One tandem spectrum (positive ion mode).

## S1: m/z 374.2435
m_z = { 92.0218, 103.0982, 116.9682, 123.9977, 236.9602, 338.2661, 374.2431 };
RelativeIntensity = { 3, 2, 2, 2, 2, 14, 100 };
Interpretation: Best ion formula, uncertain: C21H32N3O3+. A better scan would help confirm this. Eluted at 209 s.

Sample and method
Species: Homo sapiens
Acquired on: Q-Exactive MS
Study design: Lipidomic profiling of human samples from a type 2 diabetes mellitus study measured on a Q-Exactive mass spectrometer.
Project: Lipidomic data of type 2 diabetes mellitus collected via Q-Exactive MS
